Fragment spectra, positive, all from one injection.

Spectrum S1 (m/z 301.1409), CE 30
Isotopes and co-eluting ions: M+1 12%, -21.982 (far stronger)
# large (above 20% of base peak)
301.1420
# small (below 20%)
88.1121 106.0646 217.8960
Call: Ion formula C16H22NaO4+; adduct and structure open. This ion alone may not settle the call. RT = 8.0 min

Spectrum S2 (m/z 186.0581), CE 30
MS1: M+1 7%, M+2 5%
# large (above 20% of base peak)
186.0580 [C8H12NO2S+ precursor]
# small (below 20%)
93.0574 [C6H7N+•] 106.0652 [C7H8N+ (loss of CH4O2S)] 168.0477 [C8H10NOS+ (loss of H2O)]
Call: Best ion formula, uncertain: C8H12NO2S+. This spectrum alone may not be enough to confirm it. Confidence 0.73. RT = 8.0 min

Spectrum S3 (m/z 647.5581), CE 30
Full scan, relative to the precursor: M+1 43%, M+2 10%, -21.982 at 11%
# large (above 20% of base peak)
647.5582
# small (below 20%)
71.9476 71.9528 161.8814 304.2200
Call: Ion formula C39H76NaO5+; adduct and structure open. This ion alone may not settle the call. RT = 8.0 min

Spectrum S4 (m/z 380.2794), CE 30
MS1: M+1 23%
# large (above 20% of base peak)
102.1277 [C6H16N+]
# small (below 20%)
85.1012 [C6H13+] 213.1617
Call: Best ion formula, uncertain: C22H38NO4+. Confidence 0.80. RT = 8.1 min

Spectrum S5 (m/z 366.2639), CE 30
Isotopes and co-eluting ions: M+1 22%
# large (above 20% of base peak)
88.1121 [C5H14N+]
# small (below 20%)
71.0855 [C5H11+]
Call: Best ion formula, uncertain: C21H36NO4+. Confidence 0.74. RT = 8.0 min

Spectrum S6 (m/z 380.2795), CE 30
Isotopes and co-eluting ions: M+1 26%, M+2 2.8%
# large (above 20% of base peak)
102.1278 [C6H16N+]
# small (below 20%)
80.9478 85.1012 [C6H13+]
Call: Best ion formula, uncertain: C22H38NO4+. Confidence 0.82. RT = 7.9 min

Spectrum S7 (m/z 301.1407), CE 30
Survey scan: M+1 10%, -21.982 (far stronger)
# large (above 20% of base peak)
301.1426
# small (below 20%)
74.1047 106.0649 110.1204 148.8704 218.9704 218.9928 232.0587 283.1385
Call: Best ion formula, uncertain: C16H22NaO4+. This scan alone may not settle the call. RT = 8.0 min

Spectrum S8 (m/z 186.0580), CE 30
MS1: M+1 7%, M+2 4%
# large (above 20% of base peak)
186.0580 [C8H12NO2S+ precursor]
# small (below 20%)
93.0573 [C6H7N+•] 106.0651 [C7H8N+ (loss of CH4O2S)] 168.0476 [C8H10NOS+ (loss of H2O)]
Call: Best ion formula, uncertain: C8H12NO2S+. This spectrum alone may not be enough to confirm it. Confidence 0.72. RT = 8.0 min

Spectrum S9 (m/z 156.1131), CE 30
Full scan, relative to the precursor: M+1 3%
# large (above 20% of base peak)
111.0916 [C6H11N2+ (loss of CH3NO)]
# small (below 20%)
84.0808 [C5H10N+ (loss of C2H4N2O)] 112.0757 [C6H10NO+ (loss of CH4N2)] 156.1133 [C7H14N3O+ precursor]
Call: Ion C7H14N3O+, likely [M+H]+ of C7H13N3O; structure open. Confidence 0.71. RT = 8.0 min

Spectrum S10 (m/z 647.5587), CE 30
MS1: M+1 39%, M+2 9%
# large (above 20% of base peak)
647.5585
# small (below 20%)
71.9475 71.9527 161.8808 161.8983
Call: Ion formula C39H76NaO5+; adduct and structure open. This ion alone may not settle the call. RT = 8.0 min

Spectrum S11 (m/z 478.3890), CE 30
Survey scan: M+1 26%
# large (above 20% of base peak)
88.1121 [C5H14N+]
Call: Ion formula C29H52NO4+; adduct and structure open. This scan alone may not settle the call. Confidence 0.91. RT = 8.0 min

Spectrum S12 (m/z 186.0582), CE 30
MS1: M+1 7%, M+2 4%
# large (above 20% of base peak)
186.0580 [C8H12NO2S+ precursor]
# small (below 20%)
93.0571 [C6H7N+•] 106.0651 [C7H8N+ (loss of CH4O2S)] 168.0476 [C8H10NOS+ (loss of H2O)]
Call: Best ion formula, uncertain: C8H12NO2S+. This spectrum alone may not be enough to confirm it. Confidence 0.80. RT = 7.9 min

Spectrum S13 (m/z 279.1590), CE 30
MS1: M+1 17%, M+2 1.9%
# large (above 20% of base peak)
149.0233 [C8H5O3+ (loss of C8H18O)]
Call: [M+H]+ of C16H22O4; a weak lead is Dibutyl phthalate, CCCCOC(=O)c1ccccc1C(=O)OCCCC or something close to it. Confidence 0.57. RT = 8.0 min.
Possible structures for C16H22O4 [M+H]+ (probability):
  Dibutyl phthalate, CCCCOC(=O)c1ccccc1C(=O)OCCCC, p=44%
  Octyl hydrogen phthalate, CCCCCCCCOC(=O)c1ccccc1C(=O)O, p=6%
  Diisobutyl phthalate, CC(C)COC(=O)c1ccccc1C(=O)OCC(C)C, p=5%
  something else, p=45%

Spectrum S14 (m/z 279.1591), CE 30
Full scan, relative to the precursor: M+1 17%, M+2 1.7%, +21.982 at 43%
# large (above 20% of base peak)
149.0234 [C8H5O3+ (loss of C8H18O)]
# small (below 20%)
205.0861
Call: [M+H]+ of C16H22O4; a weak lead is Dibutyl phthalate, CCCCOC(=O)c1ccccc1C(=O)OCCCC or something close to it. Likely class: Benzene and substituted derivatives. Confidence 0.57. RT = 7.9 min.
Possible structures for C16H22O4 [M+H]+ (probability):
  Dibutyl phthalate, CCCCOC(=O)c1ccccc1C(=O)OCCCC, p=44%
  Diisobutyl phthalate, CC(C)COC(=O)c1ccccc1C(=O)OCC(C)C, p=5%
  Octyl hydrogen phthalate, CCCCCCCCOC(=O)c1ccccc1C(=O)O, p=5%
  something else, p=46%

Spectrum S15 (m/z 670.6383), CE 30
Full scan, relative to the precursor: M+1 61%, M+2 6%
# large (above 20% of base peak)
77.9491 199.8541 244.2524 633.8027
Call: Reads as inorganic or metal-containing ion. Confidence 0.65. RT = 8.0 min

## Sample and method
Sample origin: Homo sapiens
Acquired on: Thermo Q Exactive HF hybrid Orbitrap
Study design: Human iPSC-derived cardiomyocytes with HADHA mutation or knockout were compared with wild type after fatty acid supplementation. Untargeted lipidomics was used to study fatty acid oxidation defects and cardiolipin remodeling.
Sample metadata: time: 12 days; mass range: lowmz; treatment: fatty acid supplementation; material: iPSC-derived cardiomyocytes; method: reversed phase C18, positive mode; genotype: wild type
Dataset: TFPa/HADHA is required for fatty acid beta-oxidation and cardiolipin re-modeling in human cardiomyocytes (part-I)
